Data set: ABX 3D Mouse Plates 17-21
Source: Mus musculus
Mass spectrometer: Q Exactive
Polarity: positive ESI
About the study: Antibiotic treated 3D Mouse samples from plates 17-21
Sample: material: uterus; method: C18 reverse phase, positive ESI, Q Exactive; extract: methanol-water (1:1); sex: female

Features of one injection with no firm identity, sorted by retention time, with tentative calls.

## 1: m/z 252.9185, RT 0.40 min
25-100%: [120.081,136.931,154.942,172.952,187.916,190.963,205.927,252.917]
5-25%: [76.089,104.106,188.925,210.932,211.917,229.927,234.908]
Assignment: Reads as inorganic or metal-containing ion.

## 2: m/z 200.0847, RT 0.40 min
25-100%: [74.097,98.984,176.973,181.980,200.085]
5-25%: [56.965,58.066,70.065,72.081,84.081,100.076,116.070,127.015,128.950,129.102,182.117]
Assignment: By mass alone: 100.076 C5H10NO+, 84.081 C5H10N+, 74.097 C4H12N+, 72.081 C4H10N+, 70.065 C4H8N+, 58.066 C3H8N+. Possible markers: 84.081 (lysine or pipecolate immonium), 70.065 (proline immonium).

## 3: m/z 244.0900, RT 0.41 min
25-100%: [70.065 [C4H8N+ (loss of C3H7N2NaO5)],98.984,112.051 [C4H6N3O+ (loss of C3H9NaO4)],172.952]
5-25%: [60.081 [C3H10N+ (loss of C4H5N2NaO5)],84.081 [C5H10N+ (loss of C2H5N2NaO5)],86.096 [C5H12N+ (loss of C2H3N2NaO5)],109.029 [C6H5O2+ (loss of CH10N3NaO3)],128.070 [C6H10NO2+ (loss of CH5N2NaO3)],129.102 [C6H13N2O+ (loss of CH2NNaO4)],132.066 [C5H10NO3+ (loss of C2H5N2NaO2)],136.931,141.012,142.032,147.113 [C6H15N2O2+ (loss of CNNaO3)],154.941,166.069,226.963]
Assignment: Best ion formula, uncertain: C7H15N3NaO5+. This ion alone may not settle the call.

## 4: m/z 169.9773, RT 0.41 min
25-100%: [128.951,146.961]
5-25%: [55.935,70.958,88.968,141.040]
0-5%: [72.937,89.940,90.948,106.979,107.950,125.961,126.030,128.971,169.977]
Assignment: Reads as inorganic or metal-containing ion.

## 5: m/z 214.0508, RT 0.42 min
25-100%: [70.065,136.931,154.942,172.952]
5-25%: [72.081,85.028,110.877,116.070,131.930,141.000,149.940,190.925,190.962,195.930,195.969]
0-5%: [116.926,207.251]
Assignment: Reads as inorganic or metal-containing ion.

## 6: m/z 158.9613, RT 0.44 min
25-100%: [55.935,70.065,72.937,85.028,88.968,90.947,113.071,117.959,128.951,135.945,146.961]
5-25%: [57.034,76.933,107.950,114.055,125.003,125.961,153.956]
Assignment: Reads as inorganic or metal-containing ion.

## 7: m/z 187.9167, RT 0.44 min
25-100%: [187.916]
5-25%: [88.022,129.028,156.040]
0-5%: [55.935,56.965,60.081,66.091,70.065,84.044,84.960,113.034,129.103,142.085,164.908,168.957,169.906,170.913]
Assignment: Neutral losses: H2O to 169.906.

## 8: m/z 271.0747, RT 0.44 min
25-100%: [152.071 [C8H10NO2+ (loss of C3H5NO2S)],271.075 [C11H15N2O4S+ precursor]]
5-25%: [70.065 [C4H8N+],134.060 [C8H8NO+ (loss of C3H7NO3S)],139.050 [C6H7N2O2+ (loss of C5H8O2S)],150.055 [C8H8NO2+ (loss of C3H7NO2S)],154.942,172.952,176.095 [C10H12N2O+•],219.077 [C11H11N2O3+ (loss of H4OS)],227.085 [C10H15N2O2S+ (loss of CO2)],237.087 [C11H13N2O4+ (loss of H2S)],252.919]
0-5%: [84.081,140.034 [C6H6NO3+ (loss of C5H9NOS)],141.092,166.073,175.087 [C10H11N2O+ (loss of CH4O3S)]]
Assignment: Best ion formula, uncertain: C11H15N2O4S+.
Structure candidates for C11H14N2O4S [M+H]+, most likely first: Cc1ncc(CO)c(C2NC(C(=O)O)CS2)c1O, p=38%; not listed, p=62%
